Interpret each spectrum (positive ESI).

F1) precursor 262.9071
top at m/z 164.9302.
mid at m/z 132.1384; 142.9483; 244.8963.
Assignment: Reads as inorganic or metal-containing ion.

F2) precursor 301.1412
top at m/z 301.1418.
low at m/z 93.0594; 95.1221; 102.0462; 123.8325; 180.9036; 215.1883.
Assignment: Ion formula C16H22NaO4+; adduct and structure open. Another ion of the same compound would help confirm this.

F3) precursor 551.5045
top at m/z 551.5028 [precursor].
mid at m/z 57.0703 [C4H9+]; 71.0858 [C5H11+]; 83.0856 [C6H11+]; 85.1012 [C6H13+]; 95.0856 [C7H11+]; 448.2653; 548.4427.
Assignment: Ion formula probably C35H67O4+.

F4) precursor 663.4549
top at m/z 495.2672 [C30H40O4P+]; 551.3289 [C34H48O4P+].
high at m/z 607.3941 [C38H56O4P+ (C4H8 lost)].
mid at m/z 439.2049 [C26H32O4P+]; 663.4597 [precursor].
low at m/z 216.9993; 305.2664; 499.0495; 555.3231; 594.9952.
Assignment: [M+H]+ of C42H63O4P, probably Tris(2,4-di-tert-butylphenyl)phosphate, CC(C)(C)c1ccc(OP(=O)(Oc2ccc(C(C)(C)C)cc2C(C)(C)C)Oc2ccc(C(C)(C)C)cc2C(C)(C)C)c(C(C)(C)C)c1. Likely class: Organic phosphoric acids and derivatives.
Possible structures for C42H63O4P [M+H]+ (probability): Tris(2,4-di-tert-butylphenyl)phosphate, CC(C)(C)c1ccc(OP(=O)(Oc2ccc(C(C)(C)C)cc2C(C)(C)C)Oc2ccc(C(C)(C)C)cc2C(C)(C)C)c(C(C)(C)C)c1 (79%); tris(3,5-ditert-butylphenyl) phosphate, CC(C)(C)c1cc(OP(=O)(Oc2cc(C(C)(C)C)cc(C(C)(C)C)c2)Oc2cc(C(C)(C)C)cc(C(C)(C)C)c2)cc(C(C)(C)C)c1 (4%); other (17%)

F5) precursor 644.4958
top at m/z 89.0598 [C4H9O2+]; 133.0862 [C6H13O3+].
high at m/z 177.1125 [C8H17O4+].
mid at m/z 74.9332; 91.9859; 131.0705 [C6H11O3+]; 393.1087; 459.2783 [C20H43O11+].
Assignment: C32H70NO11+; most likely C32H66O11 as [M+NH4]+. No structure assigned. Likely class: Organooxygen compounds.
Possible structures for C32H66O11 [M+NH4]+ (probability): CCCCCCCCCCCCOCCOCCOCCOCCOCCOCCOCCOCCOCCOCCO (37%); CC(C)CC(C)CC(CC(C)C)OCCOCCOCCOCCOCCOCCOCCOCCOCCOCCO (6%); CCCCCCCCCCC(C)OCCOCCOCCOCCOCCOCCOCCOCCOCCOCCO (in silico) (4%); other (53%)

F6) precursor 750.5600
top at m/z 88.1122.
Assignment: Low-mass fragments fit 88.1122 C5H14N+. Formula candidates: C47H77NO4P+ (71% of fragment height).

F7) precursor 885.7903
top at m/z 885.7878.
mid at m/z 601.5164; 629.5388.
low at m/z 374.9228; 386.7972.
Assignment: Ion formula C55H106NaO6+; adduct and structure open. A better scan would help confirm this.

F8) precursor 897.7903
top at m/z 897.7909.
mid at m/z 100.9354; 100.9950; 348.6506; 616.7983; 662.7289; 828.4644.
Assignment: Ion formula C56H106NaO6+; adduct and structure open. Another ion of the same compound would help confirm this.

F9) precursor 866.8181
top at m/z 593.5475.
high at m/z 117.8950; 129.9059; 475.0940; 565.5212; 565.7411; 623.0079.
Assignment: Ion formula C54H108NO6+; adduct and structure open.

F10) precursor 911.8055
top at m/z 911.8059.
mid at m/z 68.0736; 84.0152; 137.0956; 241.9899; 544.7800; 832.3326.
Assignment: Ion formula C57H108NaO6+; adduct and structure open. Another ion of the same compound would help confirm this.

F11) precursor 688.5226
top at m/z 89.0598 [C4H9O2+]; 133.0865 [C6H13O3+].
high at m/z 177.1123 [C8H17O4+].
mid at m/z 169.0571; 244.2651; 503.3084 [C22H47O12+]; 634.5830.
Assignment: C34H74NO12+; most likely C34H70O12 as [M+NH4]+. No structure assigned. Likely class: Organooxygen compounds.
Possible structures for C34H70O12 [M+NH4]+ (probability): CCCCCCCCCCCCOCCOCCOCCOCCOCCOCCOCCOCCOCCOCCOCCO (36%); CCCCCCCCCCC(C)OCCOCCOCCOCCOCCOCCOCCOCCOCCOCCOCCO (in silico) (4%); other (60%)

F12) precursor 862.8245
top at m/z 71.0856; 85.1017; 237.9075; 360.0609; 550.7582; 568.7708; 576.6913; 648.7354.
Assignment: Ion formula probably C55H108NO5+.

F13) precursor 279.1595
top at m/z 149.0235 [C8H5O3+].
low at m/z 57.0702 [C4H9+].
Assignment: C16H23O4+; most likely C16H22O4 as [M+H]+. No structure assigned. Likely class: Benzene and substituted derivatives.
Possible structures for C16H22O4 [M+H]+ (probability): Dibutyl phthalate, CCCCOC(=O)c1ccccc1C(=O)OCCCC (38%); Octyl hydrogen phthalate, CCCCCCCCOC(=O)c1ccccc1C(=O)O (11%); Diisobutyl phthalate, CC(C)COC(=O)c1ccccc1C(=O)OCC(C)C (7%); Butyl isobutyl phthalate, CCCCOC(=O)c1ccccc1C(=O)OCC(C)C (6%); other (38%)

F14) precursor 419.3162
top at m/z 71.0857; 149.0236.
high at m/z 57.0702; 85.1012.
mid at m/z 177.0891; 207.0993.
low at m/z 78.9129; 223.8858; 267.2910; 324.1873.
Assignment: Formula candidates: C26H43O4+ (57% of fragment height). If right, neutral C26H42O4, [M+H]+. Assuming C26H43O4+: peaks explained: 149.0236 C8H5O3+, 85.1012 C6H13+, 71.0857 C5H11+, 57.0702 C4H9+. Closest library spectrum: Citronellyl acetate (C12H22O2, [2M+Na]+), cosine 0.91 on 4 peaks; too weak to name it.

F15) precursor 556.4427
top at m/z 89.0599 [C4H9O2+]; 133.0859 [C6H13O3+]; 371.2285 [C16H35O9+].
high at m/z 177.1127 [C8H17O4+].
mid at m/z 87.0261; 93.1168; 221.1397 [C10H21O5+]; 381.1775; 517.1638.
Assignment: Likely Octaethylene glycol monododecyl ether, CCCCCCCCCCCCOCCOCCOCCOCCOCCOCCOCCOCCO or a close isomer (C28H58O9, [M+NH4]+). Likely class: Organooxygen compounds.
Possible structures for C28H58O9 [M+NH4]+ (probability): Octaethylene glycol monododecyl ether, CCCCCCCCCCCCOCCOCCOCCOCCOCCOCCOCCOCCO (75%); other (25%)

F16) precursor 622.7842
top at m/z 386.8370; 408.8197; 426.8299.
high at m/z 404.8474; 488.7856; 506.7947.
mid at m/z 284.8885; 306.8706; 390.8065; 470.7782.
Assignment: Reads as inorganic or metal-containing ion.

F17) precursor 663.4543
top at m/z 495.2668 [C30H40O4P+]; 551.3275 [C34H48O4P+].
high at m/z 607.3931 [C38H56O4P+ (C4H8 lost)].
mid at m/z 439.2051 [C26H32O4P+].
low at m/z 663.4523 [precursor].
Assignment: [M+H]+ of C42H63O4P, probably Tris(2,4-di-tert-butylphenyl)phosphate, CC(C)(C)c1ccc(OP(=O)(Oc2ccc(C(C)(C)C)cc2C(C)(C)C)Oc2ccc(C(C)(C)C)cc2C(C)(C)C)c(C(C)(C)C)c1. Likely class: Organic phosphoric acids and derivatives.
Possible structures for C42H63O4P [M+H]+ (probability): Tris(2,4-di-tert-butylphenyl)phosphate, CC(C)(C)c1ccc(OP(=O)(Oc2ccc(C(C)(C)C)cc2C(C)(C)C)Oc2ccc(C(C)(C)C)cc2C(C)(C)C)c(C(C)(C)C)c1 (80%); tris(3,5-ditert-butylphenyl) phosphate, CC(C)(C)c1cc(OP(=O)(Oc2cc(C(C)(C)C)cc(C(C)(C)C)c2)Oc2cc(C(C)(C)C)cc(C(C)(C)C)c2)cc(C(C)(C)C)c1 (4%); other (16%)

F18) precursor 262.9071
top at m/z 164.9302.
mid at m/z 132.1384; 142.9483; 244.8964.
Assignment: Reads as inorganic or metal-containing ion.

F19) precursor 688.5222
top at m/z 89.0597 [C4H9O2+]; 133.0861 [C6H13O3+].
high at m/z 177.1125 [C8H17O4+]; 503.3086 [C22H47O12+].
mid at m/z 59.0495 [C3H7O+]; 316.1305; 389.2171; 448.7874; 476.5813; 540.7875.
Assignment: C34H74NO12+; most likely C34H70O12 as [M+NH4]+. No structure assigned. Likely class: Organooxygen compounds.
Possible structures for C34H70O12 [M+NH4]+ (probability): CCCCCCCCCCCCOCCOCCOCCOCCOCCOCCOCCOCCOCCOCCOCCO (36%); CCCCCCCCCCC(C)OCCOCCOCCOCCOCCOCCOCCOCCOCCOCCOCCO (in silico) (4%); other (60%)

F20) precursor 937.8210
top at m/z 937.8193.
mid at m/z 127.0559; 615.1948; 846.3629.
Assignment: Ion formula probably C61H109O6+. A better scan would help confirm this.

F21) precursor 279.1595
top at m/z 149.0235 [C8H5O3+].
low at m/z 57.0703 [C4H9+].
Assignment: [M+H]+ of C16H22O4; best candidate, uncertain: MEHP, CCCCC(CC)COC(=O)c1ccccc1C(=O)O. Likely class: Benzene and substituted derivatives.
Possible structures for C16H22O4 [M+H]+ (probability): MEHP, CCCCC(CC)COC(=O)c1ccccc1C(=O)O (66%); Octyl hydrogen phthalate, CCCCCCCCOC(=O)c1ccccc1C(=O)O (4%); other (30%)

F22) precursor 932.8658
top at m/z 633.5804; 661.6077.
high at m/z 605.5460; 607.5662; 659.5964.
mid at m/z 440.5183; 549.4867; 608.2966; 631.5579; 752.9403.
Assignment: Ion formula C59H114NO6+; adduct and structure open.

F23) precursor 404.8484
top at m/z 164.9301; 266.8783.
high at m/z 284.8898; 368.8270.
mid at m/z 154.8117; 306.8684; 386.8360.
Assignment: Reads as inorganic or metal-containing ion.

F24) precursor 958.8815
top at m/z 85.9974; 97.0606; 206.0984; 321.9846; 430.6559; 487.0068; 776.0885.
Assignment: Ion formula probably C61H116NO6+. Some main peaks are unassigned, so the spectrum may be mixed.

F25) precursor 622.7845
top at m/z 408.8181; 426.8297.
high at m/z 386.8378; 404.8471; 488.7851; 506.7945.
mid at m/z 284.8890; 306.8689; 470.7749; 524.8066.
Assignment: Reads as inorganic or metal-containing ion.

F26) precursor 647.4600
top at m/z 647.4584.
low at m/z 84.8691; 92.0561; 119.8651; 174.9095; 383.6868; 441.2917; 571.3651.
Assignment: [M+H]+ of C42H63O3P, probably Irgafos 168, CC(C)(C)c1ccc(OP(Oc2ccc(C(C)(C)C)cc2C(C)(C)C)Oc2ccc(C(C)(C)C)cc2C(C)(C)C)c(C(C)(C)C)c1.

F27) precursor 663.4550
top at m/z 495.2657 [C30H40O4P+]; 551.3304 [C34H48O4P+]; 607.3915 [C38H56O4P+ (C4H8 lost)].
mid at m/z 439.2020 [C26H32O4P+]; 663.4527 [precursor].
low at m/z 141.8720; 508.4552; 572.2761; 637.2250.
Assignment: [M+H]+ of C42H63O4P, probably Tris(2,4-di-tert-butylphenyl)phosphate, CC(C)(C)c1ccc(OP(=O)(Oc2ccc(C(C)(C)C)cc2C(C)(C)C)Oc2ccc(C(C)(C)C)cc2C(C)(C)C)c(C(C)(C)C)c1. Likely class: Organic phosphoric acids and derivatives.
Possible structures for C42H63O4P [M+H]+ (probability): Tris(2,4-di-tert-butylphenyl)phosphate, CC(C)(C)c1ccc(OP(=O)(Oc2ccc(C(C)(C)C)cc2C(C)(C)C)Oc2ccc(C(C)(C)C)cc2C(C)(C)C)c(C(C)(C)C)c1 (80%); tris(3,5-ditert-butylphenyl) phosphate, CC(C)(C)c1cc(OP(=O)(Oc2cc(C(C)(C)C)cc(C(C)(C)C)c2)Oc2cc(C(C)(C)C)cc(C(C)(C)C)c2)cc(C(C)(C)C)c1 (4%); other (16%)

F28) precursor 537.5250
top at m/z 57.0703 [C4H9+]; 71.0858 [C5H11+]; 85.1012 [C6H13+].
high at m/z 57.0338 [C3H5O+]; 537.5236 [precursor].
mid at m/z 73.0735; 100.9736; 118.1475.
Assignment: Ion formula probably C35H69O3+.

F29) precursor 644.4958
top at m/z 89.0598 [C4H9O2+]; 133.0860 [C6H13O3+].
high at m/z 177.1121 [C8H17O4+]; 459.2793 [C20H43O11+].
mid at m/z 51.9294; 59.0495 [C3H7O+]; 127.1699; 183.9420; 265.2134; 334.9039.
Assignment: C32H70NO11+; most likely C32H66O11 as [M+NH4]+. No structure assigned. Likely class: Organooxygen compounds.
Possible structures for C32H66O11 [M+NH4]+ (probability): CCCCCCCCCCCCOCCOCCOCCOCCOCCOCCOCCOCCOCCOCCO (37%); CC(C)CC(C)CC(CC(C)C)OCCOCCOCCOCCOCCOCCOCCOCCOCCOCCO (6%); CCCCCCCCCCC(C)OCCOCCOCCOCCOCCOCCOCCOCCOCCOCCO (in silico) (4%); other (53%)

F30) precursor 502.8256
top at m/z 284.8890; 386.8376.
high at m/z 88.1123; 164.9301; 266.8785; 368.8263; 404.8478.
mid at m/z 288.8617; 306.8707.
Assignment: Reads as inorganic or metal-containing ion.

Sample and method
Source: Homo sapiens
MS platform: Thermo Q Exactive Orbitrap
Preparation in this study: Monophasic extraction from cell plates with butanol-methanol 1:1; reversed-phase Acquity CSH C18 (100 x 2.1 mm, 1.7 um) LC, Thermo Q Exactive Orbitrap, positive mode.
Strain: 22Rv1
Genotype: wild type control
Material: prostate cancer cells
Extract: butanol-methanol 1:1
This injection: condition: 22rv1_CTL
Study: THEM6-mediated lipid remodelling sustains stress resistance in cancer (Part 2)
